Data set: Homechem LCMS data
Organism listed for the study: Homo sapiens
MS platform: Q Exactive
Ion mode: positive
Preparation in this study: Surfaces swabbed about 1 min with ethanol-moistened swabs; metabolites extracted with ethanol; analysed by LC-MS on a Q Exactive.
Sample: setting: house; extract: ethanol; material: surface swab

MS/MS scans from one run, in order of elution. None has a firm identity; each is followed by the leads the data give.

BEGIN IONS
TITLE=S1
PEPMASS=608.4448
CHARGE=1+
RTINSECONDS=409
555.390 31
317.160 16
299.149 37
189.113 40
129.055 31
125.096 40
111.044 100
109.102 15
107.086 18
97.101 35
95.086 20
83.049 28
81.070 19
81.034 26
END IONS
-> Low-mass fragments fit 129.055 C6H9O3+, 111.044 C6H7O2+, 109.102 C8H13+, 107.086 C8H11+, 97.101 C7H13+, 95.086 C7H11+, 83.049 C5H7O+, 81.070 C6H9+, 81.034 C5H5O+. Formula: undetermined. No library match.

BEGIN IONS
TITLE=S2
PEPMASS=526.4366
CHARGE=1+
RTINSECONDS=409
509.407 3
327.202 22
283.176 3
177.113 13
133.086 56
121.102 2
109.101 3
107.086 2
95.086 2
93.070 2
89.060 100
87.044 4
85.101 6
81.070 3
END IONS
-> Low-mass fragments fit 89.060 C4H9O2+, 85.101 C6H13+. Often a marker: 89.060 (polyethylene glycol unit); isomers are possible. Formula: undetermined. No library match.

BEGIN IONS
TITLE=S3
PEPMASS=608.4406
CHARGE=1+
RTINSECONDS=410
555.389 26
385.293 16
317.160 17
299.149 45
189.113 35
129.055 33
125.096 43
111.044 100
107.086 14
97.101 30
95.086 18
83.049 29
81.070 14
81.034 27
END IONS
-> Low-mass fragments fit 129.055 C6H9O3+, 111.044 C6H7O2+, 107.086 C8H11+, 97.101 C7H13+, 95.086 C7H11+, 83.049 C5H7O+, 81.070 C6H9+, 81.034 C5H5O+. Formula: undetermined. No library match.

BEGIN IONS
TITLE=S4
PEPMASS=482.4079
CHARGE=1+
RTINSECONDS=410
465.380 6 C25H53O7+ (NH3 lost)
283.176 35 C12H27O7+ (C13H29N lost)
239.149 4
195.123 4
177.112 13
133.086 52
89.060 100
87.044 2
85.101 9 C6H13+
END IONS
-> Ion C25H56NO7+, likely [M+NH4]+ of C25H52O7; structure open. Class: Organooxygen compounds.
Candidates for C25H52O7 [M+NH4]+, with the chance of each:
CCCCCCCCCCCCCOCCOCCOCCOCCOCCOCCO: 0.27
CCCCCCCCCCCC(C)OCCOCCOCCOCCOCCOCCO (in silico): 0.08
none of these: 0.65

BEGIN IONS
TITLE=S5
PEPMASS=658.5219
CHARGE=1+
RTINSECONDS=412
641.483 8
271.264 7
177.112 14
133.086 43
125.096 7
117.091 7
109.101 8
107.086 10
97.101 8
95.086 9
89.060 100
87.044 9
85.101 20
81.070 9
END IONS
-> Low-mass fragments fit 117.091 C6H13O2+, 109.101 C8H13+, 107.086 C8H11+, 97.101 C7H13+, 95.086 C7H11+, 89.060 C4H9O2+, 87.044 C4H7O2+, 85.101 C6H13+, 81.070 C6H9+. Often a marker: 89.060 (polyethylene glycol unit); isomers are possible. Formula: undetermined. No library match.

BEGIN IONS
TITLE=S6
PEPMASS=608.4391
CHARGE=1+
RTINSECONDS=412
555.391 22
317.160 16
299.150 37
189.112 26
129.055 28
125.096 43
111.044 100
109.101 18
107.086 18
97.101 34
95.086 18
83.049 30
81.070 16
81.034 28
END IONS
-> Low-mass fragments fit 129.055 C6H9O3+, 111.044 C6H7O2+, 109.101 C8H13+, 107.086 C8H11+, 97.101 C7H13+, 95.086 C7H11+, 83.049 C5H7O+, 81.070 C6H9+, 81.034 C5H5O+. Formula: undetermined. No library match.

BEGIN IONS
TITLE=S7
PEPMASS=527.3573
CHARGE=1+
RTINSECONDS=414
299.149 9 C15H23O6+
189.112 18 C9H17O4+
125.096 29
111.044 100 C6H7O2+
109.101 10 C8H13+
107.086 8 C8H11+
97.101 28 C7H13+
95.086 15 C7H11+
89.060 12
85.101 7 C6H13+
83.086 11 C6H11+
83.049 24 C5H7O+
81.070 14 C6H9+
81.034 8 C5H5O+
END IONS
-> Best ion formula, uncertain: C29H51O8+. Another ion of the same compound would help confirm this.

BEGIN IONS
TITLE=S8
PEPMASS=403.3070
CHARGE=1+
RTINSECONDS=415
385.298 42
147.066 35 C6H11O4+
129.055 100 C6H9O3+
111.044 48 C6H7O2+
109.101 44 C8H13+
107.086 20 C8H11+
99.044 20 C5H7O2+
95.086 77 C7H11+
85.101 34 C6H13+
85.029 26 C4H5O2+
83.086 24 C6H11+
83.049 59 C5H7O+
81.070 42 C6H9+
81.034 27 C5H5O+
END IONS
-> Ion C22H43O6+, likely [M+H]+ of C22H42O6; structure open.
Candidates, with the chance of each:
Span 40, CCCCCCCCCCCCCCCC(=O)OCC(O)C1OCC(O)C1O as [M+H]+: 0.28
CCCCCCCCCCCCCCCC(=O)OC(CO)C(O)C(O)C(O)CO as [M+H-H2O]+: 0.18
CCCCCCCCCCCCCCCC(=O)OC(C(O)CO)C(O)C(O)CO as [M+H-H2O]+: 0.18
2,3,4,5,6-pentahydroxyhexyl hexadecanoate, CCCCCCCCCCCCCCCC(=O)OCC(O)C(O)C(O)C(O)CO as [M+H-H2O]+: 0.10
none of these: 0.26

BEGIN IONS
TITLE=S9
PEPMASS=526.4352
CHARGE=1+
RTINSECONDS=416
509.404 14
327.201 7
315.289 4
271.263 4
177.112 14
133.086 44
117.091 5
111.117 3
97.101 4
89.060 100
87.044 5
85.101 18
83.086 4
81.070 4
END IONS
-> Low-mass fragments fit 89.060 C4H9O2+, 85.101 C6H13+. Often a marker: 89.060 (polyethylene glycol unit); isomers are possible. Formula: undetermined. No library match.

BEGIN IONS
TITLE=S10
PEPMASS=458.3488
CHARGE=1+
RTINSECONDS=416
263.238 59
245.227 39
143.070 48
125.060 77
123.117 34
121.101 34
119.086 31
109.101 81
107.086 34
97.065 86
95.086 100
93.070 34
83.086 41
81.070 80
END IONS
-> Formula candidates: C25H48NO6+ 0.85. Assuming C25H48NO6+: fragments: 263.238 C18H31O+, 245.227 C18H29+, 143.070 C7H11O3+, 125.060 C7H9O2+, 123.117 C9H15+, 119.086 C9H11+, 109.101 C8H13+, 107.086 C8H11+, 97.065 C6H9O+, 95.086 C7H11+, 93.070 C7H9+, 83.086 C6H11+, 81.070 C6H9+. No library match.

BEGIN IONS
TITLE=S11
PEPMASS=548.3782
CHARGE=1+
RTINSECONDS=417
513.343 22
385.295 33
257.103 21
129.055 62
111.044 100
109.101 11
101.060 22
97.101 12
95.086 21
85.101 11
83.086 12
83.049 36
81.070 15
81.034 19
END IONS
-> Low-mass fragments fit 129.055 C6H9O3+, 111.044 C6H7O2+, 109.101 C8H13+, 101.060 C5H9O2+, 97.101 C7H13+, 95.086 C7H11+, 85.101 C6H13+, 83.086 C6H11+, 83.049 C5H7O+, 81.070 C6H9+, 81.034 C5H5O+. Formula candidates: C28H54NO9+ 0.26. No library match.

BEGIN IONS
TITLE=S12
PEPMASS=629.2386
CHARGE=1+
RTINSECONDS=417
629.237 100 C34H38NaO10+ (precursor)
507.200 16 C27H32NaO8+ (C7H6O2 lost)
409.126 23 C21H22NaO7+
287.090 3 C14H16NaO5+
261.110 61 C13H18NaO4+
189.016 2
163.076 2
121.101 2
109.101 3 C8H13+
107.086 2
105.033 5 C7H5O+
95.085 3 C7H11+
89.060 3
81.070 3 C6H9+
END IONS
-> Ion C34H38NaO10+, likely [M+Na]+ of C34H38O10; structure open.

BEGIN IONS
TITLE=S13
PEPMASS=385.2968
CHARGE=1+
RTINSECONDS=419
385.299 35 C22H41O5+ (precursor)
324.326 8
129.055 100 C6H9O3+
111.044 28 C6H7O2+
109.101 14 C8H13+
99.044 22 C5H7O2+
97.101 7 C7H13+
95.086 21 C7H11+
85.101 11 C6H13+
85.029 26 C4H5O2+
83.086 8 C6H11+
83.049 61 C5H7O+
81.070 16 C6H9+
81.034 56 C5H5O+
END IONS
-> Tentatively Span 40, CCCCCCCCCCCCCCCC(=O)OCC(O)C1OCC(O)C1O or a related isomer (C22H42O6, [M+H-H2O]+).
Candidates, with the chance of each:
Span 40, CCCCCCCCCCCCCCCC(=O)OCC(O)C1OCC(O)C1O as [M+H-H2O]+: 0.55
CCCCCCCCCCCCCCCC(=O)OC1COC2C(O)COC12 as [M+H]+: 0.22
2,3,4,5,6-pentahydroxyhexyl hexadecanoate, CCCCCCCCCCCCCCCC(=O)OCC(O)C(O)C(O)C(O)CO as [M+H-2H2O]+: 0.04
none of these: 0.19

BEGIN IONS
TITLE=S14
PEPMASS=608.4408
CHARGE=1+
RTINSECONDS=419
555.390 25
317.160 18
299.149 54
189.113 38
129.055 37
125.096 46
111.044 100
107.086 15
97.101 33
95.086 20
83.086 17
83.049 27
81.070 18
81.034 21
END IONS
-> Low-mass fragments fit 129.055 C6H9O3+, 111.044 C6H7O2+, 107.086 C8H11+, 97.101 C7H13+, 95.086 C7H11+, 83.086 C6H11+, 83.049 C5H7O+, 81.070 C6H9+, 81.034 C5H5O+. Formula: undetermined. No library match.

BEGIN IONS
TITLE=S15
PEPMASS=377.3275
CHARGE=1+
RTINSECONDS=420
195.123 12 C8H19O5+ (C13H26 lost)
177.113 5
151.097 6 C6H15O4+
133.086 34
121.101 5
109.101 4 C8H13+
107.086 5 C8H11+
97.101 5 C7H13+
95.086 7 C7H11+
93.070 4 C7H9+
89.060 100
85.101 34 C6H13+
83.086 4 C6H11+
81.070 7 C6H9+
END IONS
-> Tentatively 2-[2-[2-(2-tridecoxyethoxy)ethoxy]ethoxy]ethanol, CCCCCCCCCCCCCOCCOCCOCCOCCO or a related isomer (C21H44O5, [M+H]+). Class: Organooxygen compounds.
Candidates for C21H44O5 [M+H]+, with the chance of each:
2-[2-[2-(2-tridecoxyethoxy)ethoxy]ethoxy]ethanol, CCCCCCCCCCCCCOCCOCCOCCOCCO: 0.60
none of these: 0.40

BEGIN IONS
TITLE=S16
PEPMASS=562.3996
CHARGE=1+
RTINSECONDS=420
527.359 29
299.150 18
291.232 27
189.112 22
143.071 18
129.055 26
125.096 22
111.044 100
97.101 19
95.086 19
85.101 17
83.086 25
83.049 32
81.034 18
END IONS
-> Low-mass fragments fit 143.071 C7H11O3+, 129.055 C6H9O3+, 111.044 C6H7O2+, 97.101 C7H13+, 95.086 C7H11+, 85.101 C6H13+, 83.086 C6H11+, 83.049 C5H7O+, 81.034 C5H5O+. Formula: undetermined. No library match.

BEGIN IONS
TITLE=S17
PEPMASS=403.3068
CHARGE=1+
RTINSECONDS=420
385.297 41
147.065 38 C6H11O4+
129.055 100 C6H9O3+
111.044 50 C6H7O2+
109.101 31 C8H13+
103.039 21 C4H7O3+
99.044 22 C5H7O2+
95.086 61 C7H11+
85.101 32 C6H13+
85.029 32 C4H5O2+
83.086 26 C6H11+
83.049 66 C5H7O+
81.070 43 C6H9+
81.034 63 C5H5O+
END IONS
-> Ion C22H43O6+, likely [M+H]+ of C22H42O6; structure open.
Candidates, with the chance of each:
Span 40, CCCCCCCCCCCCCCCC(=O)OCC(O)C1OCC(O)C1O as [M+H]+: 0.28
CCCCCCCCCCCCCCCC(=O)OC(CO)C(O)C(O)C(O)CO as [M+H-H2O]+: 0.18
CCCCCCCCCCCCCCCC(=O)OC(C(O)CO)C(O)C(O)CO as [M+H-H2O]+: 0.18
2,3,4,5,6-pentahydroxyhexyl hexadecanoate, CCCCCCCCCCCCCCCC(=O)OCC(O)C(O)C(O)C(O)CO as [M+H-H2O]+: 0.10
none of these: 0.26

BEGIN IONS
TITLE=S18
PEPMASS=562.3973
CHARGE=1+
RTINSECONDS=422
527.358 32 C29H51O8+ (H2O + NH3 lost)
509.349 17 C29H49O7+ (2 H2O + NH3 lost)
289.128 11 C13H21O7+
271.118 19 C13H19O6+
189.112 18 C9H17O4+
143.070 31 C7H11O3+
129.055 23 C6H9O3+
125.096 20
111.044 100 C6H7O2+
97.101 18 C7H13+
95.086 18 C7H11+
83.086 18 C6H11+
83.049 25 C5H7O+
81.034 24 C5H5O+
END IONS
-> Ion C29H56NO9+, likely [M+NH4]+ of C29H52O9; structure open.

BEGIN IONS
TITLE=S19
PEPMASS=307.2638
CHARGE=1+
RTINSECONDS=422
307.265 19 C20H35O2+ (precursor)
261.222 14 C18H29O+ (C2H6O lost)
243.211 16 C18H27+ (C2H8O2 lost)
173.133 14
137.133 12 C10H17+ (C10H18O2 lost)
135.117 16 C10H15+ (C10H20O2 lost)
123.117 24 C9H15+ (C11H20O2 lost)
121.101 18
109.101 48 C8H13+ (C12H22O2 lost)
107.086 16 C8H11+
95.086 100 C7H11+
93.070 17 C7H9+
81.070 95 C6H9+
79.055 12 C6H7+
END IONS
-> Ion C20H35O2+, likely [M+H]+ of C20H34O2; structure open. Class: Fatty Acyls.

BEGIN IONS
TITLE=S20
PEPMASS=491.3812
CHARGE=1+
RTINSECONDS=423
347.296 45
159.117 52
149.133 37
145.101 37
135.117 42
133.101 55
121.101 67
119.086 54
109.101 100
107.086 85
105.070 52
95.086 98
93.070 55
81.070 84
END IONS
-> Low-mass fragments fit 159.117 C12H15+, 149.133 C11H17+, 145.101 C11H13+, 135.117 C10H15+, 119.086 C9H11+, 109.101 C8H13+, 107.086 C8H11+, 105.070 C8H9+, 95.086 C7H11+, 93.070 C7H9+, 81.070 C6H9+. Formula candidates: C24H51N4O6+ 0.34. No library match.

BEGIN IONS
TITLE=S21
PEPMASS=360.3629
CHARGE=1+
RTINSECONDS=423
360.363 36 C25H46N+ (precursor)
242.285 3
240.269 13 C16H34N+ (C9H12 lost)
119.086 100 C9H11+
117.070 2
91.054 5 C7H7+
END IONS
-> Tentatively (4-ethylphenyl)methyl-dimethyl-tetradecylazanium, CCCCCCCCCCCCCC[N+](C)(C)Cc1ccc(CC)cc1 or a related isomer (C25H46N, [M]+). Class: Benzene and substituted derivatives.
Candidates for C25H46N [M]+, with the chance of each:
(4-ethylphenyl)methyl-dimethyl-tetradecylazanium, CCCCCCCCCCCCCC[N+](C)(C)Cc1ccc(CC)cc1: 0.62
none of these: 0.38

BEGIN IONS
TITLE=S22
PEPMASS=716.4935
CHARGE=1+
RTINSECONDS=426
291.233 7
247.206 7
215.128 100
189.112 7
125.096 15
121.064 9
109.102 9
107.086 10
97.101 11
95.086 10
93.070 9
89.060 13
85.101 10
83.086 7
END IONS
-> Low-mass fragments fit 109.102 C8H13+, 107.086 C8H11+, 97.101 C7H13+, 95.086 C7H11+, 93.070 C7H9+, 89.060 C4H9O2+, 85.101 C6H13+, 83.086 C6H11+. Formula candidates: C38H70NO11+ 0.08. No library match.

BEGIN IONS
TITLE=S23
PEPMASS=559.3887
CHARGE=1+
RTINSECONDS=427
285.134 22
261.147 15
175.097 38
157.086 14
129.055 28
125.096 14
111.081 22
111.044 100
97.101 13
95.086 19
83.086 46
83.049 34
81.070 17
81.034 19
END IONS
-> Low-mass fragments fit 157.086 C8H13O3+, 129.055 C6H9O3+, 111.081 C7H11O+, 111.044 C6H7O2+, 97.101 C7H13+, 95.086 C7H11+, 83.086 C6H11+, 83.049 C5H7O+, 81.070 C6H9+, 81.034 C5H5O+. Formula: undetermined. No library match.

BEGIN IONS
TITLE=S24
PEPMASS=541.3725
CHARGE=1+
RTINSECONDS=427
541.373 17 C30H53O8+ (precursor)
285.133 7 C14H21O6+
175.097 24 C8H15O4+
157.086 8 C8H13O3+
125.096 9
111.081 15 C7H11O+
111.044 100 C6H7O2+
109.101 7 C8H13+
97.101 9 C7H13+
95.086 16 C7H11+
93.070 8 C7H9+
83.086 41 C6H11+
83.049 24 C5H7O+
81.070 11 C6H9+
END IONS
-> Best ion formula, uncertain: C30H53O8+. Another ion of the same compound would help confirm this.

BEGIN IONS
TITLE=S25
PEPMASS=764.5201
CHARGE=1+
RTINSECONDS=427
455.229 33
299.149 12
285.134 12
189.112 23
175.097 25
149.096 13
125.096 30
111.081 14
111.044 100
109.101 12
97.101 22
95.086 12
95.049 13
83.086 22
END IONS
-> Low-mass fragments fit 111.081 C7H11O+, 111.044 C6H7O2+, 109.101 C8H13+, 97.101 C7H13+, 95.086 C7H11+, 95.049 C6H7O+, 83.086 C6H11+. Formula: undetermined. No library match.

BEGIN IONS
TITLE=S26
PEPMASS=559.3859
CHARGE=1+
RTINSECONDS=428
285.133 17 C14H21O6+
261.146 40
175.097 31 C8H15O4+
129.055 33 C6H9O3+
125.096 21
111.081 21 C7H11O+
111.044 100 C6H7O2+
97.101 19 C7H13+
95.086 27 C7H11+
93.070 19 C7H9+
83.086 51 C6H11+
83.049 39 C5H7O+
81.070 20 C6H9+
81.034 25 C5H5O+
END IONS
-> Ion C30H55O9+, likely [M+H]+ of C30H54O9; structure open.

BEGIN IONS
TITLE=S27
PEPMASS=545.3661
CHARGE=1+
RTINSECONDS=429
385.295 12 C22H41O5+ (C5H13NaO4 lost)
271.118 17 C13H19O6+
161.081 15 C7H13O4+
143.070 74 C7H11O3+
129.055 31 C6H9O3+
125.060 20 C7H9O2+
111.044 100 C6H7O2+
109.101 12 C8H13+
97.065 19 C6H9O+
95.086 24 C7H11+
83.049 36 C5H7O+
81.070 15 C6H9+
81.034 25 C5H5O+
79.054 13 C6H7+
END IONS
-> Ion C27H54NaO9+, likely [M+Na]+ of C27H54O9; structure open. Another ion of the same compound would help confirm this.

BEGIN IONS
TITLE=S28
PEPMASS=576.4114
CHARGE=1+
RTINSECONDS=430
541.374 24 C30H53O8+ (H2O + NH3 lost)
303.144 16 C14H23O7+
285.134 32 C14H21O6+
175.097 35 C8H15O4+
157.086 15 C8H13O3+
129.055 24 C6H9O3+
111.081 21 C7H11O+
111.044 100 C6H7O2+
109.101 10 C8H13+
95.086 19 C7H11+
83.086 41 C6H11+
83.049 26 C5H7O+
81.070 11 C6H9+
81.034 25 C5H5O+
END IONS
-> Tentatively CCCCCCCCCCCCCCCCCC(=O)OC(CO)C1OCC(O)C1OC(=O)CCCCC(=O)O or a related isomer (C30H54O9, [M+NH4]+).

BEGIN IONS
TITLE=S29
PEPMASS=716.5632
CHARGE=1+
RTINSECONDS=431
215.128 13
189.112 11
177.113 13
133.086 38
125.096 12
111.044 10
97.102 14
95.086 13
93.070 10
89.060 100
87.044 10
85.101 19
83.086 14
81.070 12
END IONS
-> Low-mass fragments fit 111.044 C6H7O2+, 97.102 C7H13+, 95.086 C7H11+, 93.070 C7H9+, 89.060 C4H9O2+, 87.044 C4H7O2+, 85.101 C6H13+, 83.086 C6H11+, 81.070 C6H9+. Often a marker: 89.060 (polyethylene glycol unit); isomers are possible. Formula: undetermined. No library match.
